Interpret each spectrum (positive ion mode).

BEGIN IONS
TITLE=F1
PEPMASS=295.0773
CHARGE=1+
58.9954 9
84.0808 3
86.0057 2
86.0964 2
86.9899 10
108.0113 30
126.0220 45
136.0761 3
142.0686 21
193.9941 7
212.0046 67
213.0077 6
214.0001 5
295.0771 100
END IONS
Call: Ion C10H19N2O4S2+, likely [M+H]+ of C10H18N2O4S2; structure open. Estimated probability 0.81. Retention time: 122 s.
Chance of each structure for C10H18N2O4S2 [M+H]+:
CCC(C)C1=NC(C(=O)NCCS(=O)(=O)O)CS1, p=0.48
none of these, p=0.52
Peak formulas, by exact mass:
58.9954 C2H3S+
84.0808 C5H10N+
86.9899 C3H3OS+
108.0113 C2H6NO2S+
126.0220 C2H8NO3S+
142.0686 C7H12NS+
193.9941 C5H8NO3S2+
212.0046 C5H10NO4S2+
214.0001 C8H8NO2S2+
295.0771 precursor

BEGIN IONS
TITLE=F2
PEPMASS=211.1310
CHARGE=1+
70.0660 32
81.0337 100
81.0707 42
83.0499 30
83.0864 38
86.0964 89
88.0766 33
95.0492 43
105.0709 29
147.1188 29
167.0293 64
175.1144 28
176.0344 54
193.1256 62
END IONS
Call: Low-mass fragments fit 88.0766 C4H10NO+, 86.0964 C5H12N+, 83.0864 C6H11+. Often a marker: 86.0964 (leucine or isoleucine immonium); isomers are possible. Retention time: 122 s.

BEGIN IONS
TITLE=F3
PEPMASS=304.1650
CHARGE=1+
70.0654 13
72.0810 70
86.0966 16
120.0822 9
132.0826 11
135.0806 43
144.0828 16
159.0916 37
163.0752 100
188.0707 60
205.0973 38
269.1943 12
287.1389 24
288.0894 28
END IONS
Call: Tentatively Val-trp, CC(C)C(N)C(=O)NC(Cc1c[nH]c2ccccc12)C(=O)O or a related isomer (C16H21N3O3, [M+H]+). Estimated probability 0.58. Retention time: 123 s.
Chance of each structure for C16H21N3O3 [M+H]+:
Val-trp, CC(C)C(N)C(=O)NC(Cc1c[nH]c2ccccc12)C(=O)O, p=0.58
tryptophylvaline, CC(C)C(NC(=O)C(N)Cc1c[nH]c2ccccc12)C(=O)O, p=0.04
none of these, p=0.38
Peak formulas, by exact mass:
70.0654 C4H8N+
72.0810 C4H10N+
86.0966 C5H12N+
135.0806 C9H11O+
159.0916 C10H11N2+
163.0752 C10H11O2+
188.0707 C11H10NO2+
205.0973 C11H13N2O2+
287.1389 C16H19N2O3+

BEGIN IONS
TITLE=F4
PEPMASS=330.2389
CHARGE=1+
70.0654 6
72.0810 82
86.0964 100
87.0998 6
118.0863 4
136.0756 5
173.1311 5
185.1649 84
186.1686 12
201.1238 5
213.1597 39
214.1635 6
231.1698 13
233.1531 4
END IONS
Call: Ion C16H32N3O4+, likely [M+H]+ of C16H31N3O4; structure open. Class: Polypeptides. Estimated probability 0.99. Retention time: 123 s.
Chance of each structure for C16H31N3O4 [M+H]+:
Leu-Val-Val, CC(C)CC(N)C(=O)NC(C(=O)NC(C(=O)O)C(C)C)C(C)C, p=0.11
Ile-Val-Val, CCC(C)C(N)C(=O)NC(C(=O)NC(C(=O)O)C(C)C)C(C)C, p=0.05
Val-Ile-Val, CCC(C)C(NC(=O)C(N)C(C)C)C(=O)NC(C(=O)O)C(C)C, p=0.05
Val-Leu-Val, CC(C)CC(NC(=O)C(N)C(C)C)C(=O)NC(C(=O)O)C(C)C, p=0.03
none of these, p=0.76
Peak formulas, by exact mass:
70.0654 C4H8N+
72.0810 C4H10N+
86.0964 C5H12N+
118.0863 C5H12NO2+
136.0756 C8H10NO+
185.1649 C10H21N2O+
201.1238 C9H17N2O3+
213.1597 C11H21N2O2+
231.1698 C11H23N2O3+

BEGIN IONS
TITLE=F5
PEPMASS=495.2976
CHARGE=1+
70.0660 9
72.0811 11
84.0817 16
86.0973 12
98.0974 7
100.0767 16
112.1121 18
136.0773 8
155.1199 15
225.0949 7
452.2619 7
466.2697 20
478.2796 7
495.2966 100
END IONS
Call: Ion C28H39N4O4+, likely [M+H]+ of C28H38N4O4; structure open. Estimated probability 0.90. Retention time: 123 s.
Chance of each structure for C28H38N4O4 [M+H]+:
O=C1CC2NCCCNCCCCN(CCCN1)C(=O)CCc1ccc(O)c(c1)Oc1ccc2cc1 (in silico), p=0.13
O=C1CC(c2ccc(O)cc2)NCCCNCCCCN(C(=O)C=Cc2ccc(O)cc2)CCCN1, p=0.03
none of these, p=0.84
Peak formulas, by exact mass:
70.0660 C4H8N+
72.0811 C4H10N+
84.0817 C5H10N+
86.0973 C5H12N+
98.0974 C6H12N+
112.1121 C7H14N+
466.2697 C27H36N3O4+
495.2966 precursor

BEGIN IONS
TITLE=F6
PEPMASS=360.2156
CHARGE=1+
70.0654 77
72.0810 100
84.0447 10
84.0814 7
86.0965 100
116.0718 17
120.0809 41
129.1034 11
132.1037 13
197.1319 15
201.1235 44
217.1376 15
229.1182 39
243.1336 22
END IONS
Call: Low-mass fragments fit 120.0809 C8H10N+, 86.0965 C5H12N+, 84.0814 C5H10N+, 84.0447 C4H6NO+, 72.0810 C4H10N+, 70.0654 C4H8N+. Often a marker: 120.0809 (phenylalanine immonium), 86.0965 (leucine or isoleucine immonium), 70.0654 (proline immonium); isomers are possible. Retention time: 124 s.

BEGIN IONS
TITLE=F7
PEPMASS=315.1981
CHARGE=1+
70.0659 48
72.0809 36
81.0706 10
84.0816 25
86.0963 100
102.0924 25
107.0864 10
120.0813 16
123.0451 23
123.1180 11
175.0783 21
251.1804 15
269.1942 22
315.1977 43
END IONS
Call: Mass differences fit CH2O2 to 269.1942. Low-mass fragments fit 107.0864 C8H11+, 86.0963 C5H12N+, 84.0816 C5H10N+, 81.0706 C6H9+, 72.0809 C4H10N+, 70.0659 C4H8N+. Often a marker: 86.0963 (leucine or isoleucine immonium), 84.0816 (lysine or pipecolate immonium), 70.0659 (proline immonium); isomers are possible. Retention time: 126 s.

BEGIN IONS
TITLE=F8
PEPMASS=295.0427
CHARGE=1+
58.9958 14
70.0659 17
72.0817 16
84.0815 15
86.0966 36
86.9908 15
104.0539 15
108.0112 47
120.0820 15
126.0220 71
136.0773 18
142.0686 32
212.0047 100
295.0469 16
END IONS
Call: Ion formula probably C12H8N4NaO4+. This ion alone may not settle the call. Retention time: 126 s.

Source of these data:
Species: Mus musculus
MS platform: Q-Exactive
Preparation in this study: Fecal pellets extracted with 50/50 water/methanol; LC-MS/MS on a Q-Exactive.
Dose: 8 weeks
Latitude and longitude as deposited: 32.84 N, 117.26 W
Genotype: LDLR knockout
Setting: In chamber
Material: feces
Extract: 50/50 water/methanol
Time: collection 7
Treatment: intermittent hypoxia (IHH)
Cage: 2
Medium: high-fat diet
Dataset: Mouse Fecal Metabolites
